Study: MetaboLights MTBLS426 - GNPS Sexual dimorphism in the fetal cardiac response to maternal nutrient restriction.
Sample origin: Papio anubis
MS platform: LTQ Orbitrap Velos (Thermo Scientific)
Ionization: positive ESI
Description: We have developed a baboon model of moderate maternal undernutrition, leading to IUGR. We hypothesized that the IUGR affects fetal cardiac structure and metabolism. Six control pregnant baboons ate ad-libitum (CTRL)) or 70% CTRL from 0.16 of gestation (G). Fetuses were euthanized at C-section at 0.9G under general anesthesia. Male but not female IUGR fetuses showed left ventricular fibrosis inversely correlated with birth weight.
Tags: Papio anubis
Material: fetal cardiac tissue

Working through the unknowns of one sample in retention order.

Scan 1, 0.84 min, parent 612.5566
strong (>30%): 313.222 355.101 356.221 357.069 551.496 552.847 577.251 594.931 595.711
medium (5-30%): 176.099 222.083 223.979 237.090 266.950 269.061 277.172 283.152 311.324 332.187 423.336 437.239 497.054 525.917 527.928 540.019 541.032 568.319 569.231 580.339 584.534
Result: Best ion formula, uncertain: C37H74NO5+. This scan alone may not settle the call. Some main peaks are unassigned, so the spectrum may be mixed.

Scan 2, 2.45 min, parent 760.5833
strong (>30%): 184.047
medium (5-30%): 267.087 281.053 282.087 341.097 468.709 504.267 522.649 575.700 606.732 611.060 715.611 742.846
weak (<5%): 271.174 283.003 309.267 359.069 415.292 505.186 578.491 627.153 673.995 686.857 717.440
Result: Best ion formula, uncertain: C42H83NO8P+. Some main peaks are unassigned, so the spectrum may be mixed.

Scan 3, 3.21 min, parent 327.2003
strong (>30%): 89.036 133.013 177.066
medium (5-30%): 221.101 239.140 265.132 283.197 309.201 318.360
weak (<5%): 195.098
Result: Composition C14H31O8+; not identified further. This scan alone may not settle the call. Some main peaks are unassigned, so the spectrum may be mixed.

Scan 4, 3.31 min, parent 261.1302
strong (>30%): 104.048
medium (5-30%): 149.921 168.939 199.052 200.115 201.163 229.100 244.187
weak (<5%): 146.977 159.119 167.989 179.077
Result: Composition C10H22NaO6+; not identified further. This ion alone may not settle the call.

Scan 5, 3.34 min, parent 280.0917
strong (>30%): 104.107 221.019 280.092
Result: Likely Glycero-3-phosphocholine, C[N+](C)(C)CCOP(=O)([O-])OCC(O)CO (C8H20NO6P, [M+Na]+).
Possible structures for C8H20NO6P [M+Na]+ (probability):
Glycero-3-phosphocholine, C[N+](C)(C)CCOP(=O)([O-])OCC(O)CO (0.78)
other (0.22)
Annotated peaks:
104.107: C5H14NO+ choline
221.019: C5H11NaO6P+ (*CCOP(=O)([O-])OCC(O)CO)
280.092: precursor

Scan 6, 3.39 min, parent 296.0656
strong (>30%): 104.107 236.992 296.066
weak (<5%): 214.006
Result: Best ion formula, uncertain: C12H16ClNNaO4+.
Annotated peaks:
104.107: C5H14NO+
236.992: C9H7ClNaO4+
296.066: precursor

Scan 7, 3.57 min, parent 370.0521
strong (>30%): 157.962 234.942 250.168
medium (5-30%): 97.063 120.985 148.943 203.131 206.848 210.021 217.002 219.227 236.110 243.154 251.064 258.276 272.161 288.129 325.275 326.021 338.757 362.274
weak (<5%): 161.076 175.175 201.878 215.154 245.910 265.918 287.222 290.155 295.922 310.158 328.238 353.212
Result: Composition C10H14N5NaO7P+; not identified further. This scan alone may not settle the call.

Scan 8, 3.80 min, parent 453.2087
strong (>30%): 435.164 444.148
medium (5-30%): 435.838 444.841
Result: Best ion formula, uncertain: C18H38KO10+. This ion alone may not settle the call. Some main peaks are unassigned, so the spectrum may be mixed.

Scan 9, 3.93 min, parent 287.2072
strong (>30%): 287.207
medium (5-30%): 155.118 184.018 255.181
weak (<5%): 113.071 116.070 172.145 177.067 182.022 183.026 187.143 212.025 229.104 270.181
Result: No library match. Formula: undetermined. Losses from the precursor: CH4O to 255.181. By mass alone: 155.118 C8H15N2O+, 116.070 C5H10NO2+, 113.071 C5H9N2O+.

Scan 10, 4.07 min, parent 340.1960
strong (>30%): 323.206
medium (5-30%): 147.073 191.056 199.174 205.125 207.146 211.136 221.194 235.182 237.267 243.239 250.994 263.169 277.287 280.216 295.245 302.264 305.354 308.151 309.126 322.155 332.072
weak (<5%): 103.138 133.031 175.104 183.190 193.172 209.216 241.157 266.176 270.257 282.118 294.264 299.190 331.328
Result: Composition C14H30NO8+; not identified further. This scan alone may not settle the call. Some main peaks are unassigned, so the spectrum may be mixed.

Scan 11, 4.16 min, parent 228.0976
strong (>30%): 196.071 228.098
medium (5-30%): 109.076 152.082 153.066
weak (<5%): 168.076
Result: Tentatively COC(=O)NC(Cc1cncn1C)C(=O)O (C9H13N3O4, [M+H]+). Class: Carboxylic acids and derivatives.
Possible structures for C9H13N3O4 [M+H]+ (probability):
COC(=O)NC(Cc1cncn1C)C(=O)O (0.61)
other (0.39)
Annotated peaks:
109.076: C6H9N2+
152.082: C7H10N3O+
153.066: C7H9N2O2+
196.071: C8H10N3O3+
228.098: precursor

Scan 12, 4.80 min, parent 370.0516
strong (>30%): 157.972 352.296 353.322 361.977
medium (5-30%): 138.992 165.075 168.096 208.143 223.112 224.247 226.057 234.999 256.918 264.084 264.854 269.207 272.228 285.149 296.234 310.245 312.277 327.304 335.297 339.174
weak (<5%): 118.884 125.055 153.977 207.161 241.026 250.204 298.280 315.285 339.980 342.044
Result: Composition C10H14N5NaO7P+; not identified further. This scan alone may not settle the call. Some main peaks are unassigned, so the spectrum may be mixed.

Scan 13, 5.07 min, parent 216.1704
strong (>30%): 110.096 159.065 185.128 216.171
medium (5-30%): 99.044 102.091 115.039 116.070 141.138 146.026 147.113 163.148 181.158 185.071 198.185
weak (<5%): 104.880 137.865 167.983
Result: Best ion formula, uncertain: C10H22N3O2+. The call may need more than this one scan.
Annotated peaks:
99.044: C5H7O2+
102.091: C5H12NO+
110.096: C7H12N+
116.070: C5H10NO2+
141.138: C8H17N2+
147.113: C6H15N2O2+
185.128: C9H17N2O2+
216.171: precursor

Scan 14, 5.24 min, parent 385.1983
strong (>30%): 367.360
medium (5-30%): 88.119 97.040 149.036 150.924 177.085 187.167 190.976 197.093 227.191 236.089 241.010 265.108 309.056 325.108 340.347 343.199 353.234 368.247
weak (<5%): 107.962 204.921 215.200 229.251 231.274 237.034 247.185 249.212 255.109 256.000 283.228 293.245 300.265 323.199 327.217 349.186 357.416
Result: Best ion formula, uncertain: C21H30NaO5+. This ion alone may not settle the call. Some main peaks are unassigned, so the spectrum may be mixed.

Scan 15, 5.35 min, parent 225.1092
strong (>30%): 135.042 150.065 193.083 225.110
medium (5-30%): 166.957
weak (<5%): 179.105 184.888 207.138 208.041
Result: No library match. Tentative formulas, best first: C10H18NaO4+, score 0.10. Losses from the precursor: CH4O to 193.083.

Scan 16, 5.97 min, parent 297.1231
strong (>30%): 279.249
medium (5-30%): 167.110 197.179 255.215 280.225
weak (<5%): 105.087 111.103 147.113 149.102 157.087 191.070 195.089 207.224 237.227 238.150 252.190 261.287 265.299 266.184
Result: Best ion formula, uncertain: C17H17N2O3+. This scan alone may not settle the call. Some main peaks are unassigned, so the spectrum may be mixed.
